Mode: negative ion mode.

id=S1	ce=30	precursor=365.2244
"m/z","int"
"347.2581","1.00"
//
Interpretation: Ion formula probably C22H34ClO2-. Much of the strong signal is not assigned to this ion. Eluted at 1.1 min.

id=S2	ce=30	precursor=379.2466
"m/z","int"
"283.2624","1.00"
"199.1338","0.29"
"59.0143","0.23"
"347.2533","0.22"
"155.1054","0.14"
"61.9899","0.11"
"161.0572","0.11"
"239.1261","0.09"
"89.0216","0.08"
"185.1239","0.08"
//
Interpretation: Ion formula probably C22H35O5-. A better scan would help confirm this. Eluted at 1.1 min.

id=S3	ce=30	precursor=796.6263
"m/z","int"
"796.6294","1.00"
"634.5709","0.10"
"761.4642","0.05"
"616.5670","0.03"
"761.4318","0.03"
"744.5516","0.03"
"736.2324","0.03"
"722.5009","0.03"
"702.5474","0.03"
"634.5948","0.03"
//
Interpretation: Mass differences fit C6H12O6 to 616.5670. Fragment formulas: 702.5474 C39H76NO9-, 616.5670 C40H74NO3-. Likely the lipid HexCer 40:2;O3 (C46H87NO9, [M-H]-). Eluted at 1.1 min.

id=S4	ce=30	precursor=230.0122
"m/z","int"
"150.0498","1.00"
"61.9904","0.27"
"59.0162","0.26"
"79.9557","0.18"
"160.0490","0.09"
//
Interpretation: Ion formula probably C8H8NO5S-. Much of the strong signal is not assigned to this ion. Eluted at 1.1 min.

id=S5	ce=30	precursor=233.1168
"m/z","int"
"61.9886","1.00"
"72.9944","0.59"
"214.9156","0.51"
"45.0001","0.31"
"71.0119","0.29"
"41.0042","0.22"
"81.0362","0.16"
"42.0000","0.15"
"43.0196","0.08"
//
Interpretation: Fragments with one fitting formula: 43.0196 C2H3O-, 41.0042 C2HO-. No confident formula. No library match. The spectrum may be mixed. Eluted at 1.1 min.

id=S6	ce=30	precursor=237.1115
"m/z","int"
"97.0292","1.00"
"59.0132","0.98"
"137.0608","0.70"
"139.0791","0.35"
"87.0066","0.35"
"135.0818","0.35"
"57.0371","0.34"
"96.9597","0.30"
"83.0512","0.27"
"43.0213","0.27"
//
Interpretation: Assigned ions: 137.0608 C8H9O2-, 97.0292 C5H5O2-, 59.0132 C2H3O2-. Ion formula probably C13H17O4-. Eluted at 1.1 min.

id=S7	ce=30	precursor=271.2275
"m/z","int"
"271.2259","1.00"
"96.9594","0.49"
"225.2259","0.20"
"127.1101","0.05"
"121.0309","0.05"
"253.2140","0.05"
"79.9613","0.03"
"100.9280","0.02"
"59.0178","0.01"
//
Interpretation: Likely formula C16H32O3 ([M-H]-, ion C16H31O3-). Eluted at 1.1 min.

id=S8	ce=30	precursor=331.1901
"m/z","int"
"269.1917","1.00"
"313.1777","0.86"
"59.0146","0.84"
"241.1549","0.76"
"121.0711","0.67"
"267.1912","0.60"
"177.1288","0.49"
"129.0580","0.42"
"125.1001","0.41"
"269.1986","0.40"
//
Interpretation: Ion formula probably C20H27O4-. Eluted at 1.1 min.

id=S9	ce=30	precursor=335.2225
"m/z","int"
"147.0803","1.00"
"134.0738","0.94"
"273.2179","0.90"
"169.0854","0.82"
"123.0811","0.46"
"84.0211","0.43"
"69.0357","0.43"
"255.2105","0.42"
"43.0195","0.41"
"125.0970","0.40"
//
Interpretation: Likely formula C20H32O4 ([M-H]-, ion C20H31O4-). Eluted at 1.1 min.

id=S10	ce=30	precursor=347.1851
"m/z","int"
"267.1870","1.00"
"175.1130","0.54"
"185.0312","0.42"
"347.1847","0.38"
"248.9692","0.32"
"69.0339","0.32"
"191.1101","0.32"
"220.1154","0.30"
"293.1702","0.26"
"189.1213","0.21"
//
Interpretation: Ion formula probably C20H27O5-. Much of the strong signal is not assigned to this ion. The spectrum may be mixed. Eluted at 1.1 min.

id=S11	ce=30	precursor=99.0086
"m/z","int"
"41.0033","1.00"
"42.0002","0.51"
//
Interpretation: The ion is C4H3O3-. May be an in-source fragment. Eluted at 1.1 min.

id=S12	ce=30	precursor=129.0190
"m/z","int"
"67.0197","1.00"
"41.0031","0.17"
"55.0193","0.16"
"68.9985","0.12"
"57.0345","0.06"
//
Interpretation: Mass differences fit C2H4O2 to 68.9985, C2H2O3 to 55.0193. The ion is C5H5O4-. A better scan would help confirm this. Eluted at 1.1 min.

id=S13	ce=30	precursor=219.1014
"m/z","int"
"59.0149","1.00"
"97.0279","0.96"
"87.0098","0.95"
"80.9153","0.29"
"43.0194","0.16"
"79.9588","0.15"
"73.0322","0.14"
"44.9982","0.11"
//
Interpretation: Ion formula probably C13H15O3-. The spectrum may be mixed. Eluted at 1.1 min.

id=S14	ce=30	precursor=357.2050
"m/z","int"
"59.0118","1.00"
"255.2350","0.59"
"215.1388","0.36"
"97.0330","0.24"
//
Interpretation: The ion is C22H29O4-. Much of the strong signal is not assigned to this ion. Eluted at 1.1 min.

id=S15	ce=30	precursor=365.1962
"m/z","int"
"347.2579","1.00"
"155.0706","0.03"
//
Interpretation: Ion formula probably C20H29O6-. Another ion of the same compound would help confirm this. Much of the strong signal is not assigned to this ion. The spectrum may be mixed. Eluted at 1.1 min.

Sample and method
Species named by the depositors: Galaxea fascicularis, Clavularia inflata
Mass spectrometer: ABI Sciex 6600 TripleTOF
Preparation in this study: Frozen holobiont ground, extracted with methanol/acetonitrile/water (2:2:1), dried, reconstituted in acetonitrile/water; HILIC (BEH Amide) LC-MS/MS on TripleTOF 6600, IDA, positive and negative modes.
This injection: time: 72 h; treatment: control (27 °C); material: whole coral holobiont; method: HILIC, negative mode
Project: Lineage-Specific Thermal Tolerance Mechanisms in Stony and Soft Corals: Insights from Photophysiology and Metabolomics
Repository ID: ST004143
